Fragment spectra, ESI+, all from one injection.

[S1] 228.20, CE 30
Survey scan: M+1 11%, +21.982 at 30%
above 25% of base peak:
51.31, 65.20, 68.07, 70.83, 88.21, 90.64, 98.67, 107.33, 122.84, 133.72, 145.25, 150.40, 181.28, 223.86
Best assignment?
Ion formula C13H26NO2+; adduct and structure open. A better scan would help confirm this. Eluted at 467 s.

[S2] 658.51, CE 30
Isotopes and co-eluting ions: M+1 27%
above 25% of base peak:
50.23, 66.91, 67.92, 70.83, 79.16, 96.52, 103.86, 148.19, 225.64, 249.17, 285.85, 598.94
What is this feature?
Ion formula C33H72NO11+; adduct and structure open. A better scan would help confirm this. Eluted at 467 s.

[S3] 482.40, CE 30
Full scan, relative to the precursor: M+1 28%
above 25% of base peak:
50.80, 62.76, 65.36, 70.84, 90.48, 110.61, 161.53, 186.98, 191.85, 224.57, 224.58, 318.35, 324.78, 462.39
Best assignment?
Ion formula C25H56NO7+; adduct and structure open. A better scan would help confirm this. Eluted at 472 s.

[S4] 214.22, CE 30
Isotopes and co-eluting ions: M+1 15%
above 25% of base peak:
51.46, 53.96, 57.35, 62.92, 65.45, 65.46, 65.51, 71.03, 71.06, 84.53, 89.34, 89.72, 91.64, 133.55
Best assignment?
Best ion formula, uncertain: C13H28NO+. The call may need more than this one scan. Eluted at 472 s.

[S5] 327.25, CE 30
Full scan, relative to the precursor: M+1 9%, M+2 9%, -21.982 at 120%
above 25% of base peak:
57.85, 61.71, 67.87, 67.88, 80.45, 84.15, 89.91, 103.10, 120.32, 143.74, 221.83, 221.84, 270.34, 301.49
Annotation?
Ion formula C17H36NaO4+; adduct and structure open. This ion alone may not settle the call. Eluted at 471 s.

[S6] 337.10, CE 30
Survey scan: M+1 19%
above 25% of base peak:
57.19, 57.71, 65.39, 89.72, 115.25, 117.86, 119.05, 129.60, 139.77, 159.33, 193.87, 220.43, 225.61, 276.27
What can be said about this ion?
Best ion formula, uncertain: C18H18NaO5+. This ion alone may not settle the call. Eluted at 470 s.

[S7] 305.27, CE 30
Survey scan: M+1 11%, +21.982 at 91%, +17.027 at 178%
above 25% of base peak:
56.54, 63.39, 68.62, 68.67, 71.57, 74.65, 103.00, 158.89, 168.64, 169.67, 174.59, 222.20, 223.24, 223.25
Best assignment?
Ion formula C17H37O4+; adduct and structure open. This ion alone may not settle the call. Eluted at 470 s.

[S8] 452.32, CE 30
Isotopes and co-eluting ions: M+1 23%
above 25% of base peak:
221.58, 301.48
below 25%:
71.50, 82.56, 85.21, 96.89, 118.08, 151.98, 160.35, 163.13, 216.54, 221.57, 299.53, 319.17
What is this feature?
Best ion formula, uncertain: C22H46NO8+. The call may need more than this one scan. Eluted at 468 s.

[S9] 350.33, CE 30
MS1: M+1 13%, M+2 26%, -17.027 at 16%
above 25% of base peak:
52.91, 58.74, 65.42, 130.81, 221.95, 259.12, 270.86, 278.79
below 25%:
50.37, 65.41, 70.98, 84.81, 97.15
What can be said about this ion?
Best ion formula, uncertain: C19H44NO4+. A better scan would help confirm this. Eluted at 468 s.

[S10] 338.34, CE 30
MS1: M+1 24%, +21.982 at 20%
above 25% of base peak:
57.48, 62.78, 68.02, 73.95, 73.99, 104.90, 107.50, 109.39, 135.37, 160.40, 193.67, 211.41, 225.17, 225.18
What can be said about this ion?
Ion formula C22H44NO+; adduct and structure open. A better scan would help confirm this. Eluted at 469 s.

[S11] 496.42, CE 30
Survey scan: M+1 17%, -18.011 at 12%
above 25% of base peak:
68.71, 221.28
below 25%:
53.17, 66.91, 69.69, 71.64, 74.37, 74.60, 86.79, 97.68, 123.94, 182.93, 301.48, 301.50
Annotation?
Best ion formula, uncertain: C26H58NO7+. A better scan would help confirm this. Eluted at 467 s.

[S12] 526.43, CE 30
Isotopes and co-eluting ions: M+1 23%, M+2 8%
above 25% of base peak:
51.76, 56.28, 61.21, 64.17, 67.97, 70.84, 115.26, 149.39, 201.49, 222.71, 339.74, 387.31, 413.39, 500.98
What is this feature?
Ion formula C27H60NO8+; adduct and structure open. A better scan would help confirm this. Eluted at 471 s.

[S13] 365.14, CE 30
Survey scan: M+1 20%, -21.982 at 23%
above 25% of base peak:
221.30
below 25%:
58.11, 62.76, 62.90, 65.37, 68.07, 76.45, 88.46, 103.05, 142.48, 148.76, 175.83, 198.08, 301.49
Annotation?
Best ion formula, uncertain: C20H22NaO5+. This ion alone may not settle the call. Eluted at 469 s.

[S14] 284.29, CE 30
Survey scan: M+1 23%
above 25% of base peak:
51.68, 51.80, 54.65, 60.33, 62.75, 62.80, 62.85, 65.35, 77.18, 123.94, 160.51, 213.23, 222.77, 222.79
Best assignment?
Best ion formula, uncertain: C18H38NO+. This ion alone may not settle the call. Eluted at 470 s.

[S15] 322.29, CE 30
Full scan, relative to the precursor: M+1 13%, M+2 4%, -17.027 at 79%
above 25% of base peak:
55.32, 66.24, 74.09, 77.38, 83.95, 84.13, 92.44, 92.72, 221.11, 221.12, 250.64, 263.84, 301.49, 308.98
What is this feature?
Ion formula C17H40NO4+; adduct and structure open. A better scan would help confirm this. Eluted at 471 s.

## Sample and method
Instrument: Thermo Q Exactive HF-X Orbitrap
Study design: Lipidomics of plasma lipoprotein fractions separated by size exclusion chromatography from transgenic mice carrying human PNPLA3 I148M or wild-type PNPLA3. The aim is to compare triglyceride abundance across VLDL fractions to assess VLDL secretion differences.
Sample: method: reversed phase C30, polarity switching; run type: pooled QC; sec fraction: QC Pool; chromatography: Reversed phase; Thermo Accucore C30 (150 x 2.1 mm, 2.6 µm); material: Blood (plasma)
Title: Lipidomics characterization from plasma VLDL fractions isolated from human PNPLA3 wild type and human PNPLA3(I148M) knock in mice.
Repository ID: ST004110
